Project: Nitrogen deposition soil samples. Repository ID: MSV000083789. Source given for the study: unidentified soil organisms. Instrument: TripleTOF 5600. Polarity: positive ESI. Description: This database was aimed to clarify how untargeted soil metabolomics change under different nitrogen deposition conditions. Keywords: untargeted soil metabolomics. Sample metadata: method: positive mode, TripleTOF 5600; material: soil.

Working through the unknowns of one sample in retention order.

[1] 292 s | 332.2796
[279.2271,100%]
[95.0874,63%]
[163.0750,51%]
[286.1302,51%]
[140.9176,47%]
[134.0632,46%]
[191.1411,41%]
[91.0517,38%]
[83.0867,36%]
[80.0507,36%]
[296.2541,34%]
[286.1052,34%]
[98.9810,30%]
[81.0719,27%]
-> Tentative composition C18H38NO4+.

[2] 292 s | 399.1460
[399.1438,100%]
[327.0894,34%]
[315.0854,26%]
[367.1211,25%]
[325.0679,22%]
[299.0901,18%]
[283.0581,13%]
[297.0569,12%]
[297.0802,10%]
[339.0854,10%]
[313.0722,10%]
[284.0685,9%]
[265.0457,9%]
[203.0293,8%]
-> Tentative composition C22H23O7+. A better scan would help confirm this.

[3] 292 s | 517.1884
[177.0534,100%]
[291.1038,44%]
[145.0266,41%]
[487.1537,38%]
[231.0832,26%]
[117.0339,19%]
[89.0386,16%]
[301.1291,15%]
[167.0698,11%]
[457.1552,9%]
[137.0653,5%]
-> Tentative composition C30H29O8+. A better scan would help confirm this.

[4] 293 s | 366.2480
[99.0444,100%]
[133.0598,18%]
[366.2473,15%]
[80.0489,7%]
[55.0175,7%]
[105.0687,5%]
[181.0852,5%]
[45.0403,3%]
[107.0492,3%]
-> [M+NH4]+ of C17H32O7; best candidate, uncertain: C=CC(=O)OCCOCCOCCOCCOCCOCCCC. Class: Carboxylic acids and derivatives. Estimated probability 0.61.
Peak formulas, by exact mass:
- 366.2473: C17H36NO7+ precursor
- 181.0852: C10H13O3+
- 99.0444: C5H7O2+
- 55.0175: C3H3O+
Ranked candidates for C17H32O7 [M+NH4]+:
- C=CC(=O)OCCOCCOCCOCCOCCOCCCC: 61%
- none of these: 39%

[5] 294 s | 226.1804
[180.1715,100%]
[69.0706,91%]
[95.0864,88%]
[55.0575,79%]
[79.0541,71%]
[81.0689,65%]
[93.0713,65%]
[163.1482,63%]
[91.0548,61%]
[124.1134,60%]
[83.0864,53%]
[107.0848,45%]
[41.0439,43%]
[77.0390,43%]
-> Composition C13H24NO2+; not identified further.

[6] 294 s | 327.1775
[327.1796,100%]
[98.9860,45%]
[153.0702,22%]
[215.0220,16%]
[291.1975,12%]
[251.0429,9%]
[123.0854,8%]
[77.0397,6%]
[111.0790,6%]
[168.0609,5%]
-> Tentative composition C15H28NaO6+. Another ion of the same compound would help confirm this.

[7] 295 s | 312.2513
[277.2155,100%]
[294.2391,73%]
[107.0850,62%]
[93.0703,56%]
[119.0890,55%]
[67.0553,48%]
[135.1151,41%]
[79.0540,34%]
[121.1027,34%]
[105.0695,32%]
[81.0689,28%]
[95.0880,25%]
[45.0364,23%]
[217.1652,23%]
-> Tentative composition C18H34NO3+. A better scan would help confirm this.

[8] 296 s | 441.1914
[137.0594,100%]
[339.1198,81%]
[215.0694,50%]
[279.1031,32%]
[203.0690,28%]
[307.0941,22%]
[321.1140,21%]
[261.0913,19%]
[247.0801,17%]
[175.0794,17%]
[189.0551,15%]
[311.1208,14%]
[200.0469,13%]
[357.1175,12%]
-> Likely formula C25H28O7 ([M+H]+, ion C25H29O7+). A better scan would help confirm this. Estimated probability 0.77.
Peak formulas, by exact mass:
- 321.1140: C20H17O4+
- 279.1031: C18H15O3+
- 261.0913: C18H13O2+
- 247.0801: C10H15O7+
- 215.0694: C13H11O3+
- 200.0469: C12H8O3+•
- 189.0551: C11H9O3+
- 137.0594: C8H9O2+
Ranked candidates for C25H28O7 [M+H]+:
- COc1cc(C2Oc3c(OC)cc(C=CC=O)cc3C2COC(=O)CC(C)C)ccc1O: 31%
- none of these: 69%

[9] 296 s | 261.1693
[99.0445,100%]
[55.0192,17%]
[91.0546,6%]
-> Tentative composition C13H25O5+. Estimated probability 0.83.
Peak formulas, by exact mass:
- 99.0445: C5H7O2+
- 91.0546: C7H7+

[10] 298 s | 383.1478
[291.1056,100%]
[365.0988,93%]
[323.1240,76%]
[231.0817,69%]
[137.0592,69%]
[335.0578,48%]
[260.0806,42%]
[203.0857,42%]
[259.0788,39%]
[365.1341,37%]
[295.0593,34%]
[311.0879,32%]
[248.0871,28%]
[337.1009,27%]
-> Losses from the precursor: C6H12O6 to 203.0857.

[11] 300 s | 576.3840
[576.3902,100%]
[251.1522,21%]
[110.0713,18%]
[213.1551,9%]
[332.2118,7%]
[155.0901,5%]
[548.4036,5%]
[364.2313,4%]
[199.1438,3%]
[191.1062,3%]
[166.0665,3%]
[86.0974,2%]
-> Tentative composition C29H50N7O5+. A better scan would help confirm this. Estimated probability 0.74.
Peak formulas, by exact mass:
- 576.3902: C29H50N7O5+ precursor
- 364.2313: C13H30N7O5+
- 332.2118: C19H28N2O3+•
- 199.1438: C10H19N2O2+
- 191.1062: C12H15O2+
- 166.0665: C12H8N+
- 110.0713: C5H8N3+
- 86.0974: C5H12N+

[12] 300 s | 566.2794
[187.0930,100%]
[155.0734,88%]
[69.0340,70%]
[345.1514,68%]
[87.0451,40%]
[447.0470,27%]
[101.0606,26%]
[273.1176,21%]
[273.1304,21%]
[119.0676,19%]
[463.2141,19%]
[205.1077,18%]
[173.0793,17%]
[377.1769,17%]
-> Composition C25H44NO13+; not identified further. A better scan would help confirm this.

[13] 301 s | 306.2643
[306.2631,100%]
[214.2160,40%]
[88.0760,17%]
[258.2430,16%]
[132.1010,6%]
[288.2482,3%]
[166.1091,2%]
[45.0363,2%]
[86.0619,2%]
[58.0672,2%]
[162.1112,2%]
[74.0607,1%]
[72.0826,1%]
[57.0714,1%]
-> Tentative composition C16H36NO4+. Estimated probability 0.89.
Peak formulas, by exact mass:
- 306.2631: C16H36NO4+ precursor
- 258.2430: C15H32NO2+ loss of CH4O2
- 214.2160: C13H28NO+ loss of C3H8O3
- 88.0760: C4H10NO+
Ranked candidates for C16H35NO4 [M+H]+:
- 3-[decyl(2,3-dihydroxypropyl)amino]propane-1,2-diol, CCCCCCCCCCN(CC(O)CO)CC(O)CO: 9%
- CCCCCCCCCC[N+]([O-])(CCO)CCOCCO (in silico): 6%
- none of these: 85%

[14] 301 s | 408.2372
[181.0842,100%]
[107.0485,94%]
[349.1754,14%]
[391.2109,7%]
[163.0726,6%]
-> Composition C22H34NO6+; not identified further. A better scan would help confirm this.

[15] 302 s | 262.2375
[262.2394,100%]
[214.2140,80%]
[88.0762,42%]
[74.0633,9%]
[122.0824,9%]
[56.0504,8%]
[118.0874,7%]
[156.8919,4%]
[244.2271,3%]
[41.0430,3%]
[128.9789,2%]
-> Composition C14H32NO3+; not identified further. A better scan would help confirm this.
